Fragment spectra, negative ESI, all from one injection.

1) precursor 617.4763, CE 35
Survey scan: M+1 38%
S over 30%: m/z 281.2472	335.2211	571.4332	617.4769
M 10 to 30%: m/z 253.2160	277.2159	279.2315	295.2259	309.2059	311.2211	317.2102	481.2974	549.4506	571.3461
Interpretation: Precursor loses C2H6O to 571.4332. Best ion formula, uncertain: C38H65O6-. Eluted at 3.6 min.

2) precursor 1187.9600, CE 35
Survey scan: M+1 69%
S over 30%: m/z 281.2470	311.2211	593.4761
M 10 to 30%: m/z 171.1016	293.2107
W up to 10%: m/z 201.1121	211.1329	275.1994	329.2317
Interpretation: Best ion formula, uncertain: C72H131O12-. Likely class: Fatty Acyls. This ion alone may not settle the call. Eluted at 3.6 min.

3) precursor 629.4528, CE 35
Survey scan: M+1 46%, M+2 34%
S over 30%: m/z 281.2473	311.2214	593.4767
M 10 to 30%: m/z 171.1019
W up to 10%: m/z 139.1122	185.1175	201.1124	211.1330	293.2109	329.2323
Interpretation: Precursor loses HCl to 593.4767. Best ion formula, uncertain: C36H66ClO6-. Eluted at 3.7 min.

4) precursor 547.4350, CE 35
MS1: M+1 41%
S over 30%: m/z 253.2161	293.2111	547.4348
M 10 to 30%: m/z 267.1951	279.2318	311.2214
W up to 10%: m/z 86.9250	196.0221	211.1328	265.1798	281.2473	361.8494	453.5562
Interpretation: Best ion formula, uncertain: C34H59O5-. Eluted at 3.7 min.

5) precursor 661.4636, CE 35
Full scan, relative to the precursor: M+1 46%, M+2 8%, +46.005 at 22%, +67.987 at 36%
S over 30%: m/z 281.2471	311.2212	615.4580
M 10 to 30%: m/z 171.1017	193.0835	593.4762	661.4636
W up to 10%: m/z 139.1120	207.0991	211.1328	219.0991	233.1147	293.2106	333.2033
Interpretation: Precursor loses CH2O2 to 615.4580. Best ion formula, uncertain: C37H66NaO8-. This ion alone may not settle the call. Eluted at 3.7 min.

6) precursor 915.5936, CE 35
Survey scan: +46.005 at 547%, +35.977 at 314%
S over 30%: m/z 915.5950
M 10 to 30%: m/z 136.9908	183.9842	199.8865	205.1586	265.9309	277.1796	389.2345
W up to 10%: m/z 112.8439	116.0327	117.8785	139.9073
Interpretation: Likely CC(C)(C)c1cc(CCC(=O)OCC(CO)(COC(=O)CCc2cc(C(C)(C)C)c(O)c(C(C)(C)C)c2)COC(=O)CCc2cc(C(C)(C)C)c(O)c(C(C)(C)C)c2)cc(C(C)(C)C)c1O (C56H84O10, [M-H]-). Eluted at 3.7 min.
Chance of each structure for C56H84O10 [M-H]-: CC(C)(C)c1cc(CCC(=O)OCC(CO)(COC(=O)CCc2cc(C(C)(C)C)c(O)c(C(C)(C)C)c2)COC(=O)CCc2cc(C(C)(C)C)c(O)c(C(C)(C)C)c2)cc(C(C)(C)C)c1O 0.71; other 0.29

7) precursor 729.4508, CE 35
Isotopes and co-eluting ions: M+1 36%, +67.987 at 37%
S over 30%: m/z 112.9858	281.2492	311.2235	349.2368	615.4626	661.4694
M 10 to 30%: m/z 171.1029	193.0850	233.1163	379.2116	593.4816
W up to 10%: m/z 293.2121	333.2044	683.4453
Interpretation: Best ion formula, uncertain: C40H66NaO10-. This ion alone may not settle the call. Eluted at 3.7 min.

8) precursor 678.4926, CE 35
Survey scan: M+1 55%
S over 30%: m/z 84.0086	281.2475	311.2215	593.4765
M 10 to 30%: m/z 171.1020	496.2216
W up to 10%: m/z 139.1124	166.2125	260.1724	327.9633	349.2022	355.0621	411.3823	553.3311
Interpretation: Best ion formula, uncertain: C36H72NO8S-. This ion alone may not settle the call. Eluted at 3.7 min.

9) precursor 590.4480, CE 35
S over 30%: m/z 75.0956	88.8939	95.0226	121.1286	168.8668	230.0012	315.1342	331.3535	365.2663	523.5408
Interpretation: Composition C32H64NO6S-; not identified further. A better scan would help confirm this. Some main peaks are unassigned, so the spectrum may be mixed. Eluted at 3.7 min.

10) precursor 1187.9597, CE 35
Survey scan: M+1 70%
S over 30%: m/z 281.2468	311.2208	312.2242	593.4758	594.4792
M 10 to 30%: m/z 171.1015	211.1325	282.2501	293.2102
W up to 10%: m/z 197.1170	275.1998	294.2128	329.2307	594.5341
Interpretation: Composition C72H131O12-; not identified further. This ion alone may not settle the call. Some main peaks are unassigned, so the spectrum may be mixed. Eluted at 3.7 min.

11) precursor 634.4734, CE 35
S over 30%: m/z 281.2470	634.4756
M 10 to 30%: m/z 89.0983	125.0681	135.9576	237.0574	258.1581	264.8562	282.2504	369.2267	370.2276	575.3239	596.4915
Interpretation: Best ion formula, uncertain: C34H68NO7S-. This ion alone may not settle the call. Eluted at 3.7 min.

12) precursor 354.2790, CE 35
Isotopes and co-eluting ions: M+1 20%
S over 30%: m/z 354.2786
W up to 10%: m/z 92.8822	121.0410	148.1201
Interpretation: Composition C24H36NO-; not identified further. A better scan would help confirm this. Eluted at 3.7 min.

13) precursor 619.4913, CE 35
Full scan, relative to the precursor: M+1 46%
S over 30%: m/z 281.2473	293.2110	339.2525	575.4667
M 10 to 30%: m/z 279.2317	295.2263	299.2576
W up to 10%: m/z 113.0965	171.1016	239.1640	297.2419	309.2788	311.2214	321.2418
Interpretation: Best ion formula, uncertain: C38H67O6-. This ion alone may not settle the call. Eluted at 3.7 min.

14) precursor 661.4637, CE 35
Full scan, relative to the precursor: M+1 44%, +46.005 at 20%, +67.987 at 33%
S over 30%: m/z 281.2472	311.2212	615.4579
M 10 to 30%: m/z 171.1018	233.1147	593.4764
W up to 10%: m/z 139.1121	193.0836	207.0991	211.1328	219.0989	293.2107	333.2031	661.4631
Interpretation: Precursor loses CH2O2 to 615.4579. Best ion formula, uncertain: C37H66NaO8-. This ion alone may not settle the call. Eluted at 3.7 min.

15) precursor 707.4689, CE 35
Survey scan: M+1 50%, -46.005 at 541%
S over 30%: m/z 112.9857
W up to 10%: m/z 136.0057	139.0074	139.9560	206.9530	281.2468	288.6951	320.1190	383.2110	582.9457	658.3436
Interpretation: Best ion formula, uncertain: C40H67O10-. A better scan would help confirm this. Some main peaks are unassigned, so the spectrum may be mixed. Eluted at 3.7 min.

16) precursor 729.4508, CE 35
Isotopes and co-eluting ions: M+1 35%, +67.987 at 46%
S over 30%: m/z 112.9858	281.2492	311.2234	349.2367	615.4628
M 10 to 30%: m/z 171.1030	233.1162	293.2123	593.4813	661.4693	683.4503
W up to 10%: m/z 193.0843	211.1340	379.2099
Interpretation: Best ion formula, uncertain: C40H66NaO10-. This ion alone may not settle the call. Eluted at 3.7 min.

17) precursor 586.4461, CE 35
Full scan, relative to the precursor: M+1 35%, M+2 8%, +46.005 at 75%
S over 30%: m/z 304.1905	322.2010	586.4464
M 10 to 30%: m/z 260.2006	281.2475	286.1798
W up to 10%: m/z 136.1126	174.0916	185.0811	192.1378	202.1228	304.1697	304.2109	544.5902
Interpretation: C36H60NO5-; most likely C36H61NO5 as [M-H]-. No structure assigned. Eluted at 3.7 min.

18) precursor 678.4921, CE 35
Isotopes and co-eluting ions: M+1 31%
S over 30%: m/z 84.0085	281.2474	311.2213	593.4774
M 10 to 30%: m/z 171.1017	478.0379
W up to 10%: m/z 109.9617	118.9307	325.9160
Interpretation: Best ion formula, uncertain: C36H72NO8S-. This ion alone may not settle the call. Eluted at 3.7 min.

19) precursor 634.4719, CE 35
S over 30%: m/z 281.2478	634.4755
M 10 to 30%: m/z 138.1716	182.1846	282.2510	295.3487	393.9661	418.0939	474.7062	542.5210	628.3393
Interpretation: Best ion formula, uncertain: C34H68NO7S-. This ion alone may not settle the call. Eluted at 3.8 min.

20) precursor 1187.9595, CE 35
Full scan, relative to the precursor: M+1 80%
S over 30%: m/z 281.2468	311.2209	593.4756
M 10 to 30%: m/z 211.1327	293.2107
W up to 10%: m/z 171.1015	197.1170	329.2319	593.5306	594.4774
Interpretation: Composition C72H131O12-; not identified further. This ion alone may not settle the call. Eluted at 3.8 min.

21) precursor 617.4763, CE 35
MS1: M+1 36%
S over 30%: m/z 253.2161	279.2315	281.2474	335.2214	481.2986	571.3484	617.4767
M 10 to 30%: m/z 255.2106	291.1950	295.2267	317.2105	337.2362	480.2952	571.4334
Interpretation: Precursor loses C2H6O to 571.4334. Best ion formula, uncertain: C38H65O6-. Eluted at 3.8 min.

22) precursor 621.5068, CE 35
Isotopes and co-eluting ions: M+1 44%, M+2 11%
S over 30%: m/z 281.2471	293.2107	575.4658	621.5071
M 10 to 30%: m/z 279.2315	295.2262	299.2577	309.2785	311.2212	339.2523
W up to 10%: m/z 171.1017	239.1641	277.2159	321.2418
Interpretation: Precursor loses C2H6O to 575.4658. Best ion formula, uncertain: C38H69O6-. Eluted at 3.8 min.

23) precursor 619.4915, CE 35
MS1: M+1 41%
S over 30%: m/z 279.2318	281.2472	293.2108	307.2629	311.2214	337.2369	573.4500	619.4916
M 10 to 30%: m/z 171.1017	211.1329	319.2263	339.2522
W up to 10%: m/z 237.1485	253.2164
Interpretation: Precursor loses C2H6O to 573.4500. Best ion formula, uncertain: C38H67O6-. Eluted at 3.8 min.

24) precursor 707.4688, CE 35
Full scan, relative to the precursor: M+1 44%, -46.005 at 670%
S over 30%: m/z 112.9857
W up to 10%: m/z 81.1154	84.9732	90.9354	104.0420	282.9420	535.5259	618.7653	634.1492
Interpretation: Best ion formula, uncertain: C40H67O10-. A better scan would help confirm this. Some main peaks are unassigned, so the spectrum may be mixed. Eluted at 3.8 min.

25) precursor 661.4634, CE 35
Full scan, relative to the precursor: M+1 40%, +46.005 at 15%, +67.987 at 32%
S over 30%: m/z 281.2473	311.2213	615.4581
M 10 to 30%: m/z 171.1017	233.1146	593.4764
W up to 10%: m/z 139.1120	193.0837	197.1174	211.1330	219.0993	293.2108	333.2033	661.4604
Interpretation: Precursor loses CH2O2 to 615.4581. Best ion formula, uncertain: C37H66NaO8-. This ion alone may not settle the call. Eluted at 3.8 min.

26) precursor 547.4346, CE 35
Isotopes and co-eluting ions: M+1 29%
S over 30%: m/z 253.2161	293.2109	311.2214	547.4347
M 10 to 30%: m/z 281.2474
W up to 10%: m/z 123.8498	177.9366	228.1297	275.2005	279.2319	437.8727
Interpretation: Best ion formula, uncertain: C34H59O5-. Eluted at 3.8 min.

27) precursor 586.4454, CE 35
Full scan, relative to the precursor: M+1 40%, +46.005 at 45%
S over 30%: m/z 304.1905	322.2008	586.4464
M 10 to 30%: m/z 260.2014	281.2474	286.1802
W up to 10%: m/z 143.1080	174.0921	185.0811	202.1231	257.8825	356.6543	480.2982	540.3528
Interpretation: C36H60NO5-; most likely C36H61NO5 as [M-H]-. No structure assigned. Eluted at 3.8 min.

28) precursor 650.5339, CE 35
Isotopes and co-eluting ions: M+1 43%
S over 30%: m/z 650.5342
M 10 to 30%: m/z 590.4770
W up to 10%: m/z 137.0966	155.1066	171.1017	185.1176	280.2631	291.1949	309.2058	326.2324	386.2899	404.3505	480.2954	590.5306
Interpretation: Best ion formula, uncertain: C39H72NO6-. Eluted at 3.8 min.

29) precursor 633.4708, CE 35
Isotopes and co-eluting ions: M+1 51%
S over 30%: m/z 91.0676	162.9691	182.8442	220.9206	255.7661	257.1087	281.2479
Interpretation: Best ion formula, uncertain: C38H65O7-. This ion alone may not settle the call. Some main peaks are unassigned, so the spectrum may be mixed. Eluted at 3.8 min.

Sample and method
Organism: Homo sapiens
Instrument: Obitrap ID-X Tribrid
Decomposition stage: Skeletonised
Time: 872 days post-mortem
Material: tibial bone
Clinical group: deceased body donor
Method: HILIC, negative ESI, metabolomics
Dataset: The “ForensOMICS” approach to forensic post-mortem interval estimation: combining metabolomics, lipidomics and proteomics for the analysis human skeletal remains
